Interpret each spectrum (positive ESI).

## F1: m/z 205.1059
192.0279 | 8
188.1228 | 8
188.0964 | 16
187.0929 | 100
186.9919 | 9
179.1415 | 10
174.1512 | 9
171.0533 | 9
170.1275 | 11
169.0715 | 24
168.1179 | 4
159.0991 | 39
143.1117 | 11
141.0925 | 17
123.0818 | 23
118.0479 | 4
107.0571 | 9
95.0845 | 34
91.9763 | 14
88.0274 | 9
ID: Best ion formula, uncertain: C9H17O5+. This ion alone may not settle the call. It comes off at 145 s.

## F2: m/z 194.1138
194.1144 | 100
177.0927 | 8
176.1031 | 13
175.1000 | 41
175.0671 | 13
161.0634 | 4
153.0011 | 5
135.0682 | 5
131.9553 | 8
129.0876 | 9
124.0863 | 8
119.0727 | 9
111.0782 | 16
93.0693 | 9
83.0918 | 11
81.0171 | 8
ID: Best ion formula, uncertain: C9H17NNaO2+. This ion alone may not settle the call. It comes off at 159 s.

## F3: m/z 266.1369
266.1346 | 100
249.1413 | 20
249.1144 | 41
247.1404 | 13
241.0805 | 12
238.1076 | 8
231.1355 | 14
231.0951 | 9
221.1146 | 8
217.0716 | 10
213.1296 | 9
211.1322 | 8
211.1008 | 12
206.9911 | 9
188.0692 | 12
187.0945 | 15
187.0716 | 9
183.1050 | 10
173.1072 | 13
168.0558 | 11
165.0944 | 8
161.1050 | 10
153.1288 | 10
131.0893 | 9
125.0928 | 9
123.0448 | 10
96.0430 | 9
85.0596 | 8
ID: Neutral losses: C2H4 to 238.1076, CH3NO to 221.1146. Formula: undetermined. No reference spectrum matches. It comes off at 174 s.

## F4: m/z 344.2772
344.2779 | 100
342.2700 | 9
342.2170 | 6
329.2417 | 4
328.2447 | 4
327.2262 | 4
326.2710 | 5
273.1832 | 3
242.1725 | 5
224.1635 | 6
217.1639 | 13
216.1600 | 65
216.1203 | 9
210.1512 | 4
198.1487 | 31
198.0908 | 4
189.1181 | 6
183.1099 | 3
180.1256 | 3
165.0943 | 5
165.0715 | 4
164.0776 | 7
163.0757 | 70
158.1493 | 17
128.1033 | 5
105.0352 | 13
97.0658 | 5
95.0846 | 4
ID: Best ion formula, uncertain: C19H38NO4+. (p = 0.65). It comes off at 240 s.
Fragment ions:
344.2779 C19H38NO4+ (precursor)
326.2710 C19H36NO3+ (H2O lost)
216.1600 C11H22NO3+ (C8H16O lost)
198.1487 C11H20NO2+ (C8H18O2 lost)
163.0757 C10H11O2+ (C9H27NO2 lost)
105.0352 C7H5O+
97.0658 C6H9O+
95.0846 C7H11+

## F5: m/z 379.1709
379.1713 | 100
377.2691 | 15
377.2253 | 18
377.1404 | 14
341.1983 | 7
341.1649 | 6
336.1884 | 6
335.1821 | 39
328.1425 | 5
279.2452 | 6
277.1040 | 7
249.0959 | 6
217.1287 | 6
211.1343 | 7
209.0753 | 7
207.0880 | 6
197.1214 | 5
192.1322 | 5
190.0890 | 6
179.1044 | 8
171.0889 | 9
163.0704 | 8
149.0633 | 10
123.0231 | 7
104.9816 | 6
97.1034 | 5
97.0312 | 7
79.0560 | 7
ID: Neutral losses: CO2 to 335.1821. By mass alone: 79.0560 C6H7+. Formula: undetermined. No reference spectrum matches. It comes off at 265 s.

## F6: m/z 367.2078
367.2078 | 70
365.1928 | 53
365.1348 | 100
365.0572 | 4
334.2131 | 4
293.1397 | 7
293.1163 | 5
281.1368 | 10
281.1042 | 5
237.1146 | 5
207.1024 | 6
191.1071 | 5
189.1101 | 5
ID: Best ion formula, uncertain: C18H32NaO6+. The call may need more than this one scan. It comes off at 266 s.

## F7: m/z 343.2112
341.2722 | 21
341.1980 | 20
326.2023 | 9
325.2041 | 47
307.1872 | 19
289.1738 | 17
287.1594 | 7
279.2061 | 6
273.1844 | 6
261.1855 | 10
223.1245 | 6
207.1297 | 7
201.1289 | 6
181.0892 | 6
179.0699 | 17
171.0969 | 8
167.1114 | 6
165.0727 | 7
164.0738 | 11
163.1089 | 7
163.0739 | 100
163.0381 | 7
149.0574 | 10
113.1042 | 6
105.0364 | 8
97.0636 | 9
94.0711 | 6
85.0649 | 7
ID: Best ion formula, uncertain: C18H31O6+. A better scan would help confirm this. (p = 0.83). It comes off at 268 s.
Fragment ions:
325.2041 C18H29O5+ (H2O lost)
307.1872 C18H27O4+ (2 H2O lost)
261.1855 C17H25O2+ (CH6O4 lost)
179.0699 C10H11O3+ (C8H20O3 lost)
163.0739 C10H11O2+ (C8H20O4 lost)
163.0381 C9H7O3+ (C9H24O3 lost)
97.0636 C6H9O+
85.0649 C5H9O+

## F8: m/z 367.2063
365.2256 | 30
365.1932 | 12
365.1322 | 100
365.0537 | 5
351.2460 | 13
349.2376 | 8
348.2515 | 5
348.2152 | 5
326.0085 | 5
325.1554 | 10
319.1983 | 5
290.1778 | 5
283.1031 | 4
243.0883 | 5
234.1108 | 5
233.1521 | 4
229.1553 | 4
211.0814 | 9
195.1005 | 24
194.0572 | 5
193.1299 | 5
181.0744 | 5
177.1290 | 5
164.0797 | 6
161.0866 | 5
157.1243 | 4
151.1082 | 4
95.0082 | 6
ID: Best ion formula, uncertain: C18H32NaO6+. This ion alone may not settle the call. It comes off at 338 s.

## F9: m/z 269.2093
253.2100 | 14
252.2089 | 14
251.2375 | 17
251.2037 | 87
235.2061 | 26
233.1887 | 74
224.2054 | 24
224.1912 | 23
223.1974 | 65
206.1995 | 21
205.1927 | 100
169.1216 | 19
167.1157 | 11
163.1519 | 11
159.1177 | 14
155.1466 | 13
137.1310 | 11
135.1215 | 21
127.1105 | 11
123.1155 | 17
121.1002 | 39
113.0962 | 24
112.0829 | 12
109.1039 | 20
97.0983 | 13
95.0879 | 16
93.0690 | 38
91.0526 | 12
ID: Composition C16H29O3+; not identified further. A better scan would help confirm this. Some main peaks are unassigned, so the spectrum may be mixed. It comes off at 360 s.

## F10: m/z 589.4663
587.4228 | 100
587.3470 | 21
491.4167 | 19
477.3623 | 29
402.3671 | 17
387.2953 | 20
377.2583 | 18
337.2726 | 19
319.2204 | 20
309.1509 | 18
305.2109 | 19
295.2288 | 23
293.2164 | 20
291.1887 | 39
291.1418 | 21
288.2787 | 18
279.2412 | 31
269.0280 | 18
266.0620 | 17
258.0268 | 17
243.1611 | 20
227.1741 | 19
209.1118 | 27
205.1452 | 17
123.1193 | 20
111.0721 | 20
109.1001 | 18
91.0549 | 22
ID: By mass alone: 91.0549 C7H7+. Often a marker: 91.0549 (benzyl or tropylium); isomers are possible. Formula: undetermined. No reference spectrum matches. It comes off at 487 s.

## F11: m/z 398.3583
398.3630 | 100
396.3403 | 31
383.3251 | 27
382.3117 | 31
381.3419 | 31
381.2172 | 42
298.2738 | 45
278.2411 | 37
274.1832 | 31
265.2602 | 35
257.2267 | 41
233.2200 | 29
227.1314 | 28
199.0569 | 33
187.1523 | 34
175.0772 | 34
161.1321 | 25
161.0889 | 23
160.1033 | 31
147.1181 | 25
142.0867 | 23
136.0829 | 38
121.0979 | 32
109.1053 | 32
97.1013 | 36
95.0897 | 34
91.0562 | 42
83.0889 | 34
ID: Best ion formula, uncertain: C24H48NO3+. A better scan would help confirm this. Some main peaks are unassigned, so the spectrum may be mixed. It comes off at 495 s.

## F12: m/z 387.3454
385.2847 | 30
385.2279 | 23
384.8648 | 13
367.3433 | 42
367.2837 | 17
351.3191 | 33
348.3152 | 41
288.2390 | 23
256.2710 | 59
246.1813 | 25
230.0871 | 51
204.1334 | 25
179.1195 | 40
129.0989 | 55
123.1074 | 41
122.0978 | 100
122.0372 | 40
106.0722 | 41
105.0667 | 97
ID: Neutral losses: HF to 367.3433. By mass alone: 122.0978 C8H12N+. Formula: undetermined. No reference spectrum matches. It comes off at 495 s.

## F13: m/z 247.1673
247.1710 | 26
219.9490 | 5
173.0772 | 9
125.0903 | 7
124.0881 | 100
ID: Best ion formula, uncertain: C12H19N6+. A better scan would help confirm this. (p = 0.87). It comes off at 540 s.
Fragment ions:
124.0881 C6H10N3+ (C6H9N3 lost)

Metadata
Sample origin: Homo sapiens
Acquired on: maXis
Sample: material: skin swab; method: reverse phase C18, positive ESI, maXis II; extract: 80% methanol; clinical group: deceased; treatment: decomposition of donor body outdoors
Study: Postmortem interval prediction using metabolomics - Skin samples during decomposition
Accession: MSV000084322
